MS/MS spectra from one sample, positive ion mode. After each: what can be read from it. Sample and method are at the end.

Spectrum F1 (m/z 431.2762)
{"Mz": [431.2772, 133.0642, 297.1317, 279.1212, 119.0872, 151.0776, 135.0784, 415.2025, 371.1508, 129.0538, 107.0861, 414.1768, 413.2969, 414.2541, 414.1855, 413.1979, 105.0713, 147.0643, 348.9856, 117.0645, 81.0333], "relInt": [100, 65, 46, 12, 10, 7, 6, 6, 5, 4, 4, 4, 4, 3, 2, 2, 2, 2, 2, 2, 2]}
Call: [M+Na]+ of C24H40O5; best candidate, uncertain: cholic acid, CC(CCC(=O)O)C1CCC2C3C(O)CC4CC(O)CCC4(C)C3CC(O)C12C. This ion alone may not settle the call. Estimated probability 0.60. RT = 0.5 min.
Fragment ions: 107.0861 = C8H11+ | 133.0642 = C9H9O+ | 135.0784 = C7H12NaO+ | 279.1212 = C13H20NaO5+ | 431.2772 = C24H40NaO5+ (precursor)

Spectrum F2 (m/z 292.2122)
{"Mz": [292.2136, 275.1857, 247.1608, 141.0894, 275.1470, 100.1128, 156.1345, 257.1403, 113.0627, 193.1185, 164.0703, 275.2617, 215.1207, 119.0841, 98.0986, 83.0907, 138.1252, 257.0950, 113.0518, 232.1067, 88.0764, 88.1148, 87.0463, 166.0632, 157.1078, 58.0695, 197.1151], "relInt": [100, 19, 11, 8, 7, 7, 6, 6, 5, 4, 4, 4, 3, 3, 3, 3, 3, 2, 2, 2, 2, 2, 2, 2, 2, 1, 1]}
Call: Neutral losses: NH3 to 275.1857. Small ions: 157.1078 C6H13N4O+, 100.1128 C6H14N+, 88.0764 C4H10NO+. RT = 0.5 min

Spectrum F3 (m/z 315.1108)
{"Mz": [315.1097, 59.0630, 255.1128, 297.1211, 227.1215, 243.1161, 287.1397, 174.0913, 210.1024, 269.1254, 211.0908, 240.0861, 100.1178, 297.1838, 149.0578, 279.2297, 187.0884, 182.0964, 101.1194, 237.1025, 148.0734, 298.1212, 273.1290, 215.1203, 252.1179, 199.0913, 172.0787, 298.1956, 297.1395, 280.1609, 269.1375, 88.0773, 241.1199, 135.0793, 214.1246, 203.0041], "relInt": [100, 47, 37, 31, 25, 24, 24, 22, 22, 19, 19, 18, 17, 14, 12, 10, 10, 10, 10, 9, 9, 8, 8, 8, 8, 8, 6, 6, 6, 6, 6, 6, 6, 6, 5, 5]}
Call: Neutral losses: C2H8NO4P to 174.0913. RT = 0.5 min

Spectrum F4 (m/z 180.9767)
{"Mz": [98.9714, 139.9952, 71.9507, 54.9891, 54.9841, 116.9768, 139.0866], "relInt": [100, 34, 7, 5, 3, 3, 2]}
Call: Reads as inorganic or metal-containing ion. Estimated probability 0.80. RT = 0.1 min

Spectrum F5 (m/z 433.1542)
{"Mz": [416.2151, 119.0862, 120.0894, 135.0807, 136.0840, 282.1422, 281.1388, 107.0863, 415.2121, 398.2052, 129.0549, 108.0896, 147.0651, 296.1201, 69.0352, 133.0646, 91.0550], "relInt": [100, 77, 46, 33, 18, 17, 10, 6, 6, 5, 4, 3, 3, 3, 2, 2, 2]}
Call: Small ions: 119.0862 C9H11+, 107.0863 C8H11+. RT = 0.5 min

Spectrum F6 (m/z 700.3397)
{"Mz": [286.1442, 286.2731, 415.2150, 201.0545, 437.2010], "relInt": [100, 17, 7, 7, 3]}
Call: Tentative formulas, best first: C42H48F2NO6+ 0.84. Top candidate: [M+H]+ of C42H47F2NO6. Under C42H48F2NO6+: fragments: 286.2731 C17H36NO2+, 201.0545 C12H9O3+. RT = 0.7 min

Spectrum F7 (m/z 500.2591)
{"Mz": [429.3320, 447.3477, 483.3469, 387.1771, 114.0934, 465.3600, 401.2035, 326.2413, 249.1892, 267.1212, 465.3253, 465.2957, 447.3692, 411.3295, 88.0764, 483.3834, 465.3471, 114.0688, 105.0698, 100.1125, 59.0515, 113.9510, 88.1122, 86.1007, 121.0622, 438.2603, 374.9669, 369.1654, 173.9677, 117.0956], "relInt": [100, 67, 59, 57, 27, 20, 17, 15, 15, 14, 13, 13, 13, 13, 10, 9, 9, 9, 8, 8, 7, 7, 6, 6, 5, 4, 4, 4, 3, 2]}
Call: Small ions: 105.0698 C8H9+, 100.1125 C6H14N+, 88.1122 C5H14N+, 88.0764 C4H10NO+. RT = 0.5 min

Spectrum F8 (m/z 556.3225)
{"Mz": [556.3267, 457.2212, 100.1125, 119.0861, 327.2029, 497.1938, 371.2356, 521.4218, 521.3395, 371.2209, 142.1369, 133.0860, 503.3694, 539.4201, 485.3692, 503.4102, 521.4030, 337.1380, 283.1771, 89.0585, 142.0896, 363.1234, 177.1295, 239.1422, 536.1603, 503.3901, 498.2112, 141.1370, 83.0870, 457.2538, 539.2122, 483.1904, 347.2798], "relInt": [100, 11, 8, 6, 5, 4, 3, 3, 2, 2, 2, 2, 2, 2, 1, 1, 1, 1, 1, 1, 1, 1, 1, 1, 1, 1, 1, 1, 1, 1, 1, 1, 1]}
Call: Small ions: 119.0861 C9H11+, 100.1125 C6H14N+. RT = 0.8 min

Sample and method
Organism: Homo sapiens
This injection: clinical group: scleroderma, high risk, borderline pulmonary pressures; treatment: peak exercise; method: reversed-phase LC-MS, positive mode, QTOF; material: plasma
Data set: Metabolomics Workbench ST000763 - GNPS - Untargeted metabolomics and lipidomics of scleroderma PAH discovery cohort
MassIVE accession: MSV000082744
